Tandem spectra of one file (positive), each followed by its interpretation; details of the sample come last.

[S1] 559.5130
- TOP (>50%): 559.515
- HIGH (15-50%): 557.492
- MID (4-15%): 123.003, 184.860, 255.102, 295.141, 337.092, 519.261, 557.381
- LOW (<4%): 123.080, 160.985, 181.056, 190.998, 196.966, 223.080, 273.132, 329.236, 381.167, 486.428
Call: Reads as inorganic or metal-containing ion. A better scan would help confirm this. Elutes at 7.5 min.

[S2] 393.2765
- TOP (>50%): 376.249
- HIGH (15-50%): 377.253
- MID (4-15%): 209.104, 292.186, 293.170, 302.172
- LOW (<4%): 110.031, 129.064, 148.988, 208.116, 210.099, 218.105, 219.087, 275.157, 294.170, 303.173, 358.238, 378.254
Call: Losses from the precursor: NH3 to 376.249. Tentative formulas, best first: C19H41N2O4S+, score 0.17. Elutes at 4.5 min.

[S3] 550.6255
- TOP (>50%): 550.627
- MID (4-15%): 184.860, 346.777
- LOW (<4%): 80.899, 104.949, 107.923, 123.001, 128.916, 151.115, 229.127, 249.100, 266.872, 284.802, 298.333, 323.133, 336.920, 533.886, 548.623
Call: Reads as inorganic or metal-containing ion. A better scan would help confirm this. Elutes at 7.1 min.

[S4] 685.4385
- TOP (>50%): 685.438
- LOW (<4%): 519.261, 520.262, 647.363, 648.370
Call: Ion formula probably C42H63NaO4P+. Another ion of the same compound would help confirm this. Elutes at 7.9 min.

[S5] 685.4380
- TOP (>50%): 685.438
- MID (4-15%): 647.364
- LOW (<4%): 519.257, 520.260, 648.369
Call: Ion formula probably C42H63NaO4P+. Another ion of the same compound would help confirm this. Elutes at 7.8 min.

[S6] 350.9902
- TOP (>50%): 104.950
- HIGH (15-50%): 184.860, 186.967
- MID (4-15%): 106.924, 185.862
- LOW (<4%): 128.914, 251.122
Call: Reads as inorganic or metal-containing ion. Elutes at 6.1 min.

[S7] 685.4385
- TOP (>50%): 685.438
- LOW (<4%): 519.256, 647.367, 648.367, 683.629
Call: Ion formula probably C42H63NaO4P+. Another ion of the same compound would help confirm this. Elutes at 7.8 min.

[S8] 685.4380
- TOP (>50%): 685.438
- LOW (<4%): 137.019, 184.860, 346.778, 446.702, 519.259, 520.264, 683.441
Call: Ion formula probably C42H63NaO4P+. Another ion of the same compound would help confirm this. Elutes at 7.1 min.

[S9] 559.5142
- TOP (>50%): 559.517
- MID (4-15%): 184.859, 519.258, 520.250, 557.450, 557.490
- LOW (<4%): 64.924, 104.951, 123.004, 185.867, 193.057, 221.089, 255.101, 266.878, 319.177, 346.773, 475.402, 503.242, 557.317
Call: Reads as inorganic or metal-containing ion. A better scan would help confirm this. Elutes at 7.4 min.

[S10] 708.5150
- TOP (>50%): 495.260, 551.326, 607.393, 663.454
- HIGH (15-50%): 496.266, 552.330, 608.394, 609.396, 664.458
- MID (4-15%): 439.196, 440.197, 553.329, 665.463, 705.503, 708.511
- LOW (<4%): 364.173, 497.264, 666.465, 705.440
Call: Losses from the precursor: C2H7N to 663.454. Tentative formulas, best first: C37H75NO9P+, score 0.13. Elutes at 8.4 min.

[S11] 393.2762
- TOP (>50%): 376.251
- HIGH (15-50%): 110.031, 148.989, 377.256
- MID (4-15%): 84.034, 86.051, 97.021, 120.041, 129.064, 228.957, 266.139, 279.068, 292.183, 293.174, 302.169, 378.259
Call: Tentative formulas, best first: C22H37N2O4+, score 0.84. If right, neutral C22H36N2O4, [M+H]+. Assuming C22H37N2O4+: peaks explained: 376.251 C22H34NO4+, 293.174 C17H25O4+, 266.139 C14H20NO4+. Elutes at 4.5 min.

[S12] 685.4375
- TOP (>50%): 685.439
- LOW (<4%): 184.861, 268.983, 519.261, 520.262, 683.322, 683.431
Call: Ion formula probably C42H63NaO4P+. Another ion of the same compound would help confirm this. Elutes at 7.2 min.

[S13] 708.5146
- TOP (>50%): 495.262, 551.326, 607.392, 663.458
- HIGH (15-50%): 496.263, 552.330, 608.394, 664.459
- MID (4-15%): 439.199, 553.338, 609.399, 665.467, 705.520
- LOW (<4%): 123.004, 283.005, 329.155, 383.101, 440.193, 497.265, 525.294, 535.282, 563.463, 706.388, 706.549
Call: Losses from the precursor: C2H7N to 663.458. Tentative formulas, best first: C37H75NO9P+, score 0.11. Elutes at 8.3 min.

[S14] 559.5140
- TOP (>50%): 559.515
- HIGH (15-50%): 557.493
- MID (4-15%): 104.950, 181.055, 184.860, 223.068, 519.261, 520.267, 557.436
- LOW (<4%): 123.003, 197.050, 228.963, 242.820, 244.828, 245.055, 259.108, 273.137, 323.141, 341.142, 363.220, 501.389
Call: Reads as inorganic or metal-containing ion. A better scan would help confirm this. Elutes at 7.5 min.

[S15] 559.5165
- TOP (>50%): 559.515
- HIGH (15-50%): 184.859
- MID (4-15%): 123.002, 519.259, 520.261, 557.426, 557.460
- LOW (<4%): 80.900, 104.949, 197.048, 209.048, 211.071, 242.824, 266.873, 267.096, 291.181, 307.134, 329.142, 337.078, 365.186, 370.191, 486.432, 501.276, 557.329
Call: Reads as inorganic or metal-containing ion. A better scan would help confirm this. Elutes at 7.4 min.

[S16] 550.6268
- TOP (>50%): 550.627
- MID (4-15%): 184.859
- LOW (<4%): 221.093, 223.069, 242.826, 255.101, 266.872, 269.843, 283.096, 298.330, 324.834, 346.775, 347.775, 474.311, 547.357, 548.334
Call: Reads as inorganic or metal-containing ion. A better scan would help confirm this. Elutes at 6.9 min.

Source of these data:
Species: Paenibacillus peoriae
Mass spectrometer: impact HD
Setting: growth temperature 30 C
Medium: DSMZ medium 1
Extract: methanol
Strain: DSM 8320
Dataset: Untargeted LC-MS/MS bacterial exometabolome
